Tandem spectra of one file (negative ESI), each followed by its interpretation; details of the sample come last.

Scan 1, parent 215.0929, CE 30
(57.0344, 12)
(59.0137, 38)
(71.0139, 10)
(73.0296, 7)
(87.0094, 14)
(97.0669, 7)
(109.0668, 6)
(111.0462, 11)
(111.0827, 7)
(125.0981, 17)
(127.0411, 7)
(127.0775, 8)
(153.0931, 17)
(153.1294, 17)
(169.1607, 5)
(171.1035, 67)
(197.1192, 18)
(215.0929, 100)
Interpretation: Ion formula probably C10H15O5-. The spectrum may be mixed. It comes off at 8.5 min.
Fragment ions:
57.0344 C3H5O-
59.0137 C2H3O2-
71.0139 C3H3O2-
73.0296 C3H5O2-
87.0094 C3H3O3-
97.0669 C6H9O-
109.0668 C7H9O-
111.0462 C6H7O2-
125.0981 C8H13O- (loss of C2H2O4)
127.0411 C6H7O3- (loss of C4H8O2)
127.0775 C7H11O2- (loss of C3H4O3)
153.0931 C9H13O2- (loss of CH2O3)
171.1035 C9H15O3- (loss of CO2)
215.0929 C10H15O5- (precursor)

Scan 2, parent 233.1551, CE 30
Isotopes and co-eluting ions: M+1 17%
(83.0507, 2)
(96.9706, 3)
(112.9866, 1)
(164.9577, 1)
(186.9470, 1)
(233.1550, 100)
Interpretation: Ion formula probably C15H21O2-. A better scan would help confirm this. It comes off at 8.4 min.

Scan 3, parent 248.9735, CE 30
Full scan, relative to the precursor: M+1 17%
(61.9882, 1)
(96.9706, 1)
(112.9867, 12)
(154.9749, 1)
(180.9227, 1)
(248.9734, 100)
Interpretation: Reads as inorganic or metal-containing ion. It comes off at 8.5 min.

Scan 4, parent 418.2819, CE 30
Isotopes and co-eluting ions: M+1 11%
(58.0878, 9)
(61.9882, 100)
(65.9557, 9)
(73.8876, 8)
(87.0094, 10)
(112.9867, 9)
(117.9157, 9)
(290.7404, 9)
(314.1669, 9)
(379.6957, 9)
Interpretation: By mass alone: 87.0094 C3H3O3-. Formula candidates: C21H40NO7- 0.29. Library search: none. It comes off at 8.5 min.

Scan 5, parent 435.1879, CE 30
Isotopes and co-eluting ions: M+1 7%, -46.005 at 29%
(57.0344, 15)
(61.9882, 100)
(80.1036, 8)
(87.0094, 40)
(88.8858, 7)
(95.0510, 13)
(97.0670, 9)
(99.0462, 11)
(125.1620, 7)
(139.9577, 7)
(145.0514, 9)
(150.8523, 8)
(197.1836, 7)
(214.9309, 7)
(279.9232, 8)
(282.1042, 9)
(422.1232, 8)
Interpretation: By mass alone: 95.0510 C6H7O-, 87.0094 C3H3O3-, 57.0344 C3H5O-. No confident formula. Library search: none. It comes off at 8.5 min.

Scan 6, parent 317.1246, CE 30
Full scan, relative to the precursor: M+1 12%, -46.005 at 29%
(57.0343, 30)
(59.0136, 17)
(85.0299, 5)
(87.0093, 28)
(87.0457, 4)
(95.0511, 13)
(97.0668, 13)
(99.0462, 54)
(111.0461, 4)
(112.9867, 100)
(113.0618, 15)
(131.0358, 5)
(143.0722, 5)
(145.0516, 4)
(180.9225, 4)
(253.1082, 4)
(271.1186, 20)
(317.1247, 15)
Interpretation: Ion formula probably C14H21O8-. This ion alone may not settle the call. It comes off at 8.4 min.
Fragment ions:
57.0343 C3H5O-
59.0136 C2H3O2-
85.0299 C4H5O2-
87.0093 C3H3O3-
95.0511 C6H7O-
97.0668 C6H9O-
99.0462 C5H7O2-
113.0618 C6H9O2-
131.0358 C5H7O4-
143.0722 C7H11O3-
253.1082 C13H17O5- (loss of CH2O2 + H2O)
271.1186 C13H19O6- (loss of CH2O2)
317.1247 C14H21O8- (precursor)

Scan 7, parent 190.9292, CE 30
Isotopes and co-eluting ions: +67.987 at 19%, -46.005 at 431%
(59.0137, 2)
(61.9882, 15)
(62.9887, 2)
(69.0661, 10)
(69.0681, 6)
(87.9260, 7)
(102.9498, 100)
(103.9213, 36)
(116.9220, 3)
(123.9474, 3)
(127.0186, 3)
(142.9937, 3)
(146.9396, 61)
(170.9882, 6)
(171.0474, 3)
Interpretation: Reads as inorganic or metal-containing ion. It comes off at 8.4 min.

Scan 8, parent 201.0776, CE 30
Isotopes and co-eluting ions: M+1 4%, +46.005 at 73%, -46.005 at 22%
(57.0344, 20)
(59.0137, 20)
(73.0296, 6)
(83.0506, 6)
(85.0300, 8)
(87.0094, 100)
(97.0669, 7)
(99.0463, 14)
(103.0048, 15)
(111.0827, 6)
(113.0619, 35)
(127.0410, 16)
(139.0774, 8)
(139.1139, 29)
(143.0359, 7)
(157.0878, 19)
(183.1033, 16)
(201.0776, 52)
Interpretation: Ion formula probably C9H13O5-. It comes off at 8.5 min.
Fragment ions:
57.0344 C3H5O-
59.0137 C2H3O2-
73.0296 C3H5O2-
83.0506 C5H7O-
85.0300 C4H5O2-
87.0094 C3H3O3-
97.0669 C6H9O-
113.0619 C6H9O2- (loss of C3H4O3)
127.0410 C6H7O3- (loss of C3H6O2)
139.0774 C8H11O2- (loss of CH2O3)
143.0359 C6H7O4- (loss of C3H6O)
157.0878 C8H13O3- (loss of CO2)
201.0776 C9H13O5- (precursor)

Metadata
Species: Homo sapiens
Acquired on: Thermo Q Exactive Orbitrap
Strain: MiaPaCa-2
Material: pancreatic cancer cells
Extract: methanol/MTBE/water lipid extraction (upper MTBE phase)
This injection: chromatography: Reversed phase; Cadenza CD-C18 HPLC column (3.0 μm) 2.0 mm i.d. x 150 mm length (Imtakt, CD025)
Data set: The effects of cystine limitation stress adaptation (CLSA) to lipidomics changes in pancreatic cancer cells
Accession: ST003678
